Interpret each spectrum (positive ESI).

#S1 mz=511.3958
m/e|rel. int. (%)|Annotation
57.0705|9|C4H9+
59.0495|100|C3H7O+
81.0701|5|C6H9+
89.0597|9|
115.1118|7|C7H15O+
117.0910|8|C6H13O2+
138.0549|5|
160.8933|4|
162.0163|4|
173.1548|5|
186.0740|5|
204.0854|6|
409.2914|19|C22H42NaO5+ loss of C6H14O
511.3970|59|precursor
What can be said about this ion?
Likely formula C28H56O6 ([M+Na]+, ion C28H56NaO6+). Another ion of the same compound would help confirm this. RT 512 s.

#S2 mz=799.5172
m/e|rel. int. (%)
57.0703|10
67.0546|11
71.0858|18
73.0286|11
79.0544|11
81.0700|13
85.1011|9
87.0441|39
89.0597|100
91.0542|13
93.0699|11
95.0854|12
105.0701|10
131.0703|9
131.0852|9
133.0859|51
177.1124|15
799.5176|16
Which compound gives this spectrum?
Small ions: 131.0852 C10H11+, 131.0703 C6H11O3+, 105.0701 C8H9+, 95.0854 C7H11+, 93.0699 C7H9+, 91.0542 C7H7+, 89.0597 C4H9O2+, 87.0441 C4H7O2+, 85.1011 C6H13+, 81.0700 C6H9+, 79.0544 C6H7+, 73.0286 C3H5O2+, 71.0858 C5H11+, 67.0546 C5H7+, 57.0703 C4H9+. RT 427 s.

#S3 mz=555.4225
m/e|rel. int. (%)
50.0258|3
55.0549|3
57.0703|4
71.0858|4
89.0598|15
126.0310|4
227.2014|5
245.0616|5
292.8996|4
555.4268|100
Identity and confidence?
Small ions: 89.0598 C4H9O2+, 71.0858 C5H11+, 57.0703 C4H9+, 55.0549 C4H7+. RT 510 s.

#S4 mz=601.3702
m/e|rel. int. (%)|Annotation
57.0703|11|C4H9+
71.0858|10|C5H11+
81.0701|5|C6H9+
85.1012|7|C6H13+
87.0441|8|C4H7O2+
89.0597|30|
95.0854|6|C7H11+
133.0858|16|
155.0104|10|
157.0107|5|C4H6NaO5+
163.0001|29|C6H4NaO4+
181.0107|11|C6H6NaO5+
199.0211|100|C6H8NaO6+
217.0319|49|C6H10NaO7+
341.3049|28|C21H41O3+
425.3389|42|C27H46NaO2+ loss of C6H8O6
426.3423|4|
601.3726|18|precursor
Which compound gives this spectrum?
Likely formula C33H54O8 ([M+Na]+, ion C33H54NaO8+). RT 372 s.
Candidates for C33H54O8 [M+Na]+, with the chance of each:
CC(C)CC(=O)CC(C)C1CCC2C3CCC4CC(OC5OC(C(=O)O)C(O)C(O)C5O)CCC4(C)C3CCC12C 14%
something else 86%

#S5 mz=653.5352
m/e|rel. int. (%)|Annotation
57.0704|31|C4H9+
59.0496|66|C3H7O+
67.0545|47|C5H7+
69.0701|27|C5H9+
71.0860|31|C5H11+
81.0700|67|C6H9+
83.0855|31|C6H11+
85.1011|22|C6H13+
87.0806|23|C5H11O+
89.0597|50|
95.0855|69|C7H11+
97.1011|27|C7H13+
103.0390|100|C4H7O3+
109.1008|31|C8H13+
121.1012|23|C9H13+
133.0862|35|
337.2733|97|C21H37O3+
599.5021|22|C39H67O4+ loss of 3 H2O
Annotation?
Best ion formula, uncertain: C39H73O7+. RT 529 s.

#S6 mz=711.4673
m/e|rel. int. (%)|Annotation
57.0703|12|C4H9+
67.0546|9|C5H7+
71.0858|20|C5H11+
73.0286|15|C3H5O2+
79.0546|8|C6H7+
81.0701|13|C6H9+
85.1012|13|C6H13+
87.0441|41|C4H7O2+
89.0597|100|
93.0697|8|C7H9+
95.0855|11|C7H11+
105.0700|8|C8H9+
107.0856|10|C8H11+
121.0647|8|C8H9O+
131.0704|9|C6H11O3+
133.0859|57|
177.1121|19|
711.4654|50|precursor
Which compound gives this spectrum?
[M+Na]+ of C37H68O11; a weak lead is CCCCCCCCCc1ccc(OCCOCCOCCOCCOCCOCCOCCOCCOCCOCCOCC)cc1 or something close to it. Another ion of the same compound would help confirm this. RT 429 s.

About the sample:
Source: Homo sapiens
MS platform: Q Exactive
Study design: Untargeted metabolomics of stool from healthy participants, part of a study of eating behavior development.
Extract: ethanol-water (9:1)
Method: C18 RP-UHPLC, Q Exactive, positive mode
Clinical group: healthy
Material: stool
Study: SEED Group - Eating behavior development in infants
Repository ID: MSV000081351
